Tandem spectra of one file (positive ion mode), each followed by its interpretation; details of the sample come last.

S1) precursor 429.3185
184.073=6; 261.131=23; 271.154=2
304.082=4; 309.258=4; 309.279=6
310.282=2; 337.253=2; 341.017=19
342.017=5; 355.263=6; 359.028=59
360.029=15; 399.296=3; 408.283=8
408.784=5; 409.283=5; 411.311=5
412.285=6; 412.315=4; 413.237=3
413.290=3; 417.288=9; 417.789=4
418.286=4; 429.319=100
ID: Likely siloxane background ion. Confidence 0.95. CE 35.

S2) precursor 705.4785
221.138=6 <C10H21O5+>; 235.133=11 <C14H19O3+>; 247.206=26 <C17H27O+>
255.159=8 <C14H23O4+>; 265.164=9 <C12H25O6+>; 273.221=8 <C19H29O+>
279.159=9 <C16H23O4+>; 289.253=7 <C20H33O+>; 291.232=100 <C19H31O2+>
292.235=10; 299.185=14 <C16H27O5+>; 309.191=14 <C14H29O7+>
317.247=13 <C21H33O2+>; 323.185=4 <C18H27O5+>; 335.258=46 <C21H35O3+>
336.261=5; 343.211=8 <C18H31O6+>; 353.217=13 <C16H33O8+>
359.207=4 <C18H31O7+>; 387.238=5 <C20H35O7+>; 397.243=8 <C18H37O9+>
441.321=3; 447.259=4; 485.347=7 <C27H49O7+>
491.285=6 <C24H43O10+>; 529.373=7 <C29H53O8+>; 535.311=11 <C26H47O11+>
573.399=11 <C31H57O9+>; 579.337=48 <C28H51O12+>; 580.341=8
617.426=25 <C33H61O10+ (loss of C4H8O2)>; 618.429=4; 661.452=59 <C35H65O11+ (loss of C2H4O)>
662.455=10
ID: Likely formula C37H68O12 ([M+H]+, ion C37H69O12+). Confidence 0.72. CE 35.

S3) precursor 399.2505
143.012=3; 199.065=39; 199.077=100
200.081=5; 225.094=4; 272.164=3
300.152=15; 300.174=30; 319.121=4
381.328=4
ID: Composition C18H40O7P+; not identified further. CE 35.

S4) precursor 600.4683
327.201=3; 371.228=4; 415.254=100 <C18H39O10+>
416.257=11; 583.441=6 <C30H63O10+ (loss of NH3)>
ID: [M+NH4]+ of C30H62O10; a weak lead is Polidocanol, CCCCCCCCCCCCOCCOCCOCCOCCOCCOCCOCCOCCOCCO or something close to it. Confidence 0.62. CE 35.
Chance of each structure for C30H62O10 [M+NH4]+: 30% Polidocanol, CCCCCCCCCCCCOCCOCCOCCOCCOCCOCCOCCOCCOCCO; 6% CCCCCCCCCCC(C)OCCOCCOCCOCCOCCOCCOCCOCCOCCO (in silico); 64% none of these

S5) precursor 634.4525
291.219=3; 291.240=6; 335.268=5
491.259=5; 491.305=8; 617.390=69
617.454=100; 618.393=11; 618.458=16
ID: Tentative composition C33H64NO10+. This ion alone may not settle the call. Confidence 0.87. CE 35.

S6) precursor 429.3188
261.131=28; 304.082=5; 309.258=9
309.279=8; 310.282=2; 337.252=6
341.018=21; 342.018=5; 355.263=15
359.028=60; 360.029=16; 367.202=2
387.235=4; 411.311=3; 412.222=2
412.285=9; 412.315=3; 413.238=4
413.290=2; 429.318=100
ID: Likely siloxane background ion. Confidence 0.95. CE 35.

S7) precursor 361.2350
165.091=5 <C10H13O2+>; 166.094=5; 203.179=5 <C15H23+>
248.102=9; 249.110=100 <C12H18NaO4+>; 250.113=9
268.300=40; 269.226=9; 269.303=9
290.149=4; 319.194=6; 320.198=4
337.205=5; 338.208=3; 343.302=4
ID: Tentative composition C20H34NaO4+. Confidence 0.53. CE 35.

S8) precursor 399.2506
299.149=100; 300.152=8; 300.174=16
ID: Composition C18H40O7P+; not identified further. A better scan would help confirm this. Much of the strong signal is not assigned to this ion. CE 35.
